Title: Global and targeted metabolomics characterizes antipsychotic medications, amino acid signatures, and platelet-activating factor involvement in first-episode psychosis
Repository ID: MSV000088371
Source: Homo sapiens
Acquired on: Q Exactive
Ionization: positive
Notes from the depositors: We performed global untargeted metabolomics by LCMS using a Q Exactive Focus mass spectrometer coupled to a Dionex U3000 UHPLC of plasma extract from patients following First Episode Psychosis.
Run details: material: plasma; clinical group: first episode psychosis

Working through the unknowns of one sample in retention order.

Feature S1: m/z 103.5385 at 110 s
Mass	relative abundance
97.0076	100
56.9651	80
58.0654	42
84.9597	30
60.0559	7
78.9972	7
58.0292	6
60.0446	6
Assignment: Not annotated.

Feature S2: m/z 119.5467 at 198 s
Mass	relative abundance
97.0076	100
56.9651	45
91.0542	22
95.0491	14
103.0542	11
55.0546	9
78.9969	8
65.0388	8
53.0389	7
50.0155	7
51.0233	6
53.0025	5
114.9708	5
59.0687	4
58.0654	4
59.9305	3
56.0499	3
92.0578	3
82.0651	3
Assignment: No confident match or formula.

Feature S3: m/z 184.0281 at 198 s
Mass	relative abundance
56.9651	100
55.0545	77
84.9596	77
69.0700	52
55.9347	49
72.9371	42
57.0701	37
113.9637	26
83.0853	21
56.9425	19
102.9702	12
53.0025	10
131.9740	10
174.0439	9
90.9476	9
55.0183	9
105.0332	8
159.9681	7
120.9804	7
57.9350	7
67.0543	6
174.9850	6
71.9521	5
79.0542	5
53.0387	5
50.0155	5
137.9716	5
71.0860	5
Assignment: Fragments with one fitting formula: 79.0542 C6H7+, 67.0543 C5H7+, 55.0545 C4H7+, 55.0183 C3H3O+, 53.0387 C4H5+.

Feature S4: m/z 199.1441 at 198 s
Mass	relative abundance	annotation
100.0757	100	C5H10NO+
55.0545	93	C4H7+
69.0699	41	C5H9+
57.0701	39	C4H9+
97.0077	32
74.0962	32	C4H12N+
83.0855	21	C6H11+
176.9802	19
55.9347	16
56.9651	16
95.0492	16	C6H7O+
55.0181	8	C3H3O+
194.9440	7
53.0026	7	C3HO+
174.9852	7
51.0232	7	C4H3+
56.0498	7	C3H6N+
67.0544	6	C5H7+
79.0542	6	C6H7+
53.0388	6	C4H5+
56.0580	6
97.1014	5	C7H13+
50.0156	5
72.9371	5
158.0264	5
63.9425	4
72.0446	4	C3H6NO+
71.0855	4
Assignment: Ion formula probably C10H19N2O2+.

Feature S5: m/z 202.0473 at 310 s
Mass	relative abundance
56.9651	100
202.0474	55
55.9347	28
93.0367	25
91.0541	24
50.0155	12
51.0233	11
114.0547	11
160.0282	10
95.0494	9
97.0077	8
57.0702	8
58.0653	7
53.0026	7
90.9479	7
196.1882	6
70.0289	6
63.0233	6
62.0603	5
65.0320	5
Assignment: The ion is C9H9NNaO3+. This ion alone may not settle the call. Much of the strong signal is not assigned to this ion.

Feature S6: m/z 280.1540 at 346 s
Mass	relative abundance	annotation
85.0284	100	C4H5O2+
280.1528	46	C15H22NO4+ precursor
56.9650	26
65.0387	12	C5H5+
248.0650	6
92.8842	6
120.0234	6
Assignment: Ion formula probably C15H22NO4+.

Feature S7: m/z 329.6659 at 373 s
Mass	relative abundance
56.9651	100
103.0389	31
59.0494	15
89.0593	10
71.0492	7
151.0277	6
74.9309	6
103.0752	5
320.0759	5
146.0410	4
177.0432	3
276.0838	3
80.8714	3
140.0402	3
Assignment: Fragments with one fitting formula: 103.0389 C4H7O3+, 89.0593 C4H9O2+, 71.0492 C4H7O+, 59.0494 C3H7O+.

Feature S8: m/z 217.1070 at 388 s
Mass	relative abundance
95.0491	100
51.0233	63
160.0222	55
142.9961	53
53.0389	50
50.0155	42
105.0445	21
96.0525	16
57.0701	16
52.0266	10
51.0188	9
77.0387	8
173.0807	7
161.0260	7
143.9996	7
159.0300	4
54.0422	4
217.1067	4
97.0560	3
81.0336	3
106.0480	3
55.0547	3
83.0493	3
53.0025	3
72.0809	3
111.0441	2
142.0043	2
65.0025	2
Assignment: Fragments with one fitting formula: 105.0445 C6H5N2+, 95.0491 C6H7O+, 57.0701 C4H9+, 53.0389 C4H5+, 51.0233 C4H3+.

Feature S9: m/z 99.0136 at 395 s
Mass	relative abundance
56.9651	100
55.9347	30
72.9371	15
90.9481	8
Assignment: Likely inorganic or metal-containing ion.

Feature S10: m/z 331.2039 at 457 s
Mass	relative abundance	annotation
331.2053	100	C16H31N2O3S+ precursor
210.1851	34	C13H24NO+
58.9952	25	C2H3S+
67.0543	14	C5H7+
97.0107	12	C5H5S+
268.1725	11	C15H26NOS+
109.1011	11	C8H13+
95.0855	11	C7H11+
81.0697	10	C6H9+
55.0545	7	C4H7+
107.0853	6	C8H11+
56.0497	4	C3H6N+
137.0412	4	C8H9S+
211.1874	3
83.0853	3	C6H11+
56.9649	3
93.0700	3	C7H9+
85.0280	3	C4H5O2+
53.0025	3	C3HO+
57.9874	3
53.0388	3	C4H5+
86.0060	3	C3H4NS+
76.0216	2	C2H6NS+
79.0540	2	C6H7+
97.1010	2	C7H13+
314.1802	2
65.0387	2	C5H5+
115.0537	2	C9H7+
Assignment: Likely formula C16H30N2O3S ([M+H]+, ion C16H31N2O3S+).

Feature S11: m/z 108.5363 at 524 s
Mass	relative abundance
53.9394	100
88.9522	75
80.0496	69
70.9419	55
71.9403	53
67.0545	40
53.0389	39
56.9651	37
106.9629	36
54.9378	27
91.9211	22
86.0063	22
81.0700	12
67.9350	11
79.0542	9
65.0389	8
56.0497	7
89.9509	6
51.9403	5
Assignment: Not annotated.

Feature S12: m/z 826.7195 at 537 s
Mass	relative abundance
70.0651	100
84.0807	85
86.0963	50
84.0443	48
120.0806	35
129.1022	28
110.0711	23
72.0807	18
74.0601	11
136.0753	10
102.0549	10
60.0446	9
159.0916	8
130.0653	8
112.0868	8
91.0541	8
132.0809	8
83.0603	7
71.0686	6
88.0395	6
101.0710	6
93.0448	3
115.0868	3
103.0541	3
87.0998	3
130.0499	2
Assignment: Fragments with one fitting formula: 159.0916 C10H11N2+, 132.0809 C9H10N+, 130.0653 C9H8N+, 129.1022 C6H13N2O+, 120.0806 C8H10N+, 112.0868 C5H10N3+, 110.0711 C5H8N3+, 102.0549 C4H8NO2+, 101.0710 C4H9N2O+, 91.0541 C7H7+, 88.0395 C3H6NO2+, 86.0963 C5H12N+, 84.0807 C5H10N+, 84.0443 C4H6NO+, 83.0603 C4H7N2+, 74.0601 C3H8NO+, 72.0807 C4H10N+, 70.0651 C4H8N+, 60.0446 C2H6NO+. Often a marker: 120.0806 (phenylalanine immonium), 110.0711 (histidine immonium), 86.0963 (leucine or isoleucine immonium); isomers are possible.

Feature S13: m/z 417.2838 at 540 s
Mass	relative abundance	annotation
259.2632	100	C16H35O2+
97.1011	85	C7H13+
55.0545	79	C4H7+
69.0699	76	C5H9+
83.0854	72	C6H11+
57.0702	47	C4H9+
111.1169	44	C8H15+
241.2520	20	C16H33O+
260.2668	20
71.0856	20	C5H11+
85.1010	11	C6H13+
125.1328	11	C9H17+
141.0181	8	C6H5O4+
159.0292	7	C6H7O5+
417.2850	6	C22H41O7+ precursor
87.0539	6
57.0338	5	C3H5O+
71.0126	5	C3H3O2+
53.0023	4	C3HO+
Assignment: Ion formula probably C22H41O7+.

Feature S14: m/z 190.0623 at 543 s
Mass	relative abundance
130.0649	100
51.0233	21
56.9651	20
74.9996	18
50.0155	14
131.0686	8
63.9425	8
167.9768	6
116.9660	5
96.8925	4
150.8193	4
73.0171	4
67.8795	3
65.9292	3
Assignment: Fragments with one fitting formula: 51.0233 C4H3+. Formula candidates: C12H9NNa+, score 0.09.

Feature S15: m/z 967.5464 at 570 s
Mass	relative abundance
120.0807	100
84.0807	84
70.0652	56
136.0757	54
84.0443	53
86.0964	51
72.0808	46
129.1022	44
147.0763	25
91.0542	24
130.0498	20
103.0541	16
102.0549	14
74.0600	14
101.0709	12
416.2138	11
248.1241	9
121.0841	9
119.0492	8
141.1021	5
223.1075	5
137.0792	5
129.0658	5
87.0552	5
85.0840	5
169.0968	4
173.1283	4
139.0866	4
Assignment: Fragments with one fitting formula: 147.0763 C5H11N2O3+, 141.1021 C7H13N2O+, 136.0757 C8H10NO+, 130.0498 C5H8NO3+, 129.1022 C6H13N2O+, 120.0807 C8H10N+, 103.0541 C8H7+, 102.0549 C4H8NO2+, 101.0709 C4H9N2O+, 91.0542 C7H7+, 86.0964 C5H12N+, 84.0807 C5H10N+, 84.0443 C4H6NO+, 74.0600 C3H8NO+, 72.0808 C4H10N+, 70.0652 C4H8N+. Often a marker: 136.0757 (tyrosine immonium), 120.0807 (phenylalanine immonium), 91.0542 (benzyl or tropylium); isomers are possible.

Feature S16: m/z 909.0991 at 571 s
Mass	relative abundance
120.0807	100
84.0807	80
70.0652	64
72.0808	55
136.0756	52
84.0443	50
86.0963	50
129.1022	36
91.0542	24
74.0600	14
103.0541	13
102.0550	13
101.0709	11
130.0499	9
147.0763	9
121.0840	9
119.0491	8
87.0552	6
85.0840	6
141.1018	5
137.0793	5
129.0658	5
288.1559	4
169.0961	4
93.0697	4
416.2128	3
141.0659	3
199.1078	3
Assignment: Fragments with one fitting formula: 147.0763 C5H11N2O3+, 136.0756 C8H10NO+, 130.0499 C5H8NO3+, 129.1022 C6H13N2O+, 120.0807 C8H10N+, 103.0541 C8H7+, 102.0550 C4H8NO2+, 101.0709 C4H9N2O+, 91.0542 C7H7+, 87.0552 C3H7N2O+, 86.0963 C5H12N+, 84.0807 C5H10N+, 84.0443 C4H6NO+, 74.0600 C3H8NO+, 72.0808 C4H10N+, 70.0652 C4H8N+. Often a marker: 136.0756 (tyrosine immonium), 120.0807 (phenylalanine immonium), 91.0542 (benzyl or tropylium); isomers are possible.

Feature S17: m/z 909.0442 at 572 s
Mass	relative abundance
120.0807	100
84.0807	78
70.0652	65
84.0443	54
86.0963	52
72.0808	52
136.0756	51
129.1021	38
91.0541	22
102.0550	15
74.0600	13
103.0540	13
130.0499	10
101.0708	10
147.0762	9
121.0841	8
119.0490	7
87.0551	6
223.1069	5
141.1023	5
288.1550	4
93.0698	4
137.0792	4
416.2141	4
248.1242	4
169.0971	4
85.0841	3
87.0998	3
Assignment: Fragments with one fitting formula: 147.0762 C5H11N2O3+, 136.0756 C8H10NO+, 130.0499 C5H8NO3+, 129.1021 C6H13N2O+, 120.0807 C8H10N+, 103.0540 C8H7+, 102.0550 C4H8NO2+, 101.0708 C4H9N2O+, 91.0541 C7H7+, 87.0551 C3H7N2O+, 86.0963 C5H12N+, 84.0807 C5H10N+, 84.0443 C4H6NO+, 74.0600 C3H8NO+, 72.0808 C4H10N+, 70.0652 C4H8N+. Often a marker: 136.0756 (tyrosine immonium), 120.0807 (phenylalanine immonium), 91.0541 (benzyl or tropylium); isomers are possible.

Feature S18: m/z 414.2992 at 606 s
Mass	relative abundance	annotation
414.3003	100	C26H40NO3+ precursor
91.0542	34	C7H7+
76.0393	33	C2H6NO2+
79.0542	30	C6H7+
95.0490	25	C6H7O+
67.0544	23	C5H7+
81.0699	22	C6H9+
55.0546	21	C4H7+
56.9651	18
105.0701	12	C8H9+
201.1640	10	C15H21+
159.1168	9	C12H15+
95.0858	8	C7H11+
133.1010	8	C10H13+
65.0388	8	C5H5+
119.0858	7	C9H11+
86.0960	7	C5H12N+
135.1168	7	C10H15+
215.1785	6	C16H23+
405.3097	6
109.1017	5	C8H13+
150.8248	5
255.2055	5
175.1467	5
147.1167	5	C11H15+
93.0699	5	C7H9+
95.9259	5
85.0647	5	C5H9O+
Assignment: Tentatively Glycoursodeoxycholic acid, CC(CCC(=O)NCC(=O)O)C1CCC2C3C(O)CC4CC(O)CCC4(C)C3CCC12C or a related isomer (C26H43NO5, [M+H-2H2O]+). Likely class: Steroids and steroid derivatives.
Ranked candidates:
  Glycoursodeoxycholic acid, CC(CCC(=O)NCC(=O)O)C1CCC2C3C(O)CC4CC(O)CCC4(C)C3CCC12C as [M+H-2H2O]+ 19%
  Glycohyodeoxycholic acid, CC(CCC(=O)NCC(=O)O)C1CCC2C3CC(O)C4CC(O)CCC4(C)C3CCC12C as [M+H-2H2O]+ 11%
  CC(CCC(=O)NCC(=O)O)C1CCC2C3CC=C4CC(O)CCC4(C)C3CCC12C as [M+H-H2O]+ 7%
  glycodeoxycholic acid, CC(CCC(=O)NCC(=O)O)C1CCC2C3CCC4CC(O)CCC4(C)C3CC(O)C12C as [M+H-2H2O]+ 6%
  other 57%

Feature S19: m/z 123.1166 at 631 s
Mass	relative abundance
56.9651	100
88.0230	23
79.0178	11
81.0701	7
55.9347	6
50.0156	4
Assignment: Ion formula probably C9H15+. This spectrum alone may not be enough to confirm it. Much of the strong signal is not assigned to this ion.
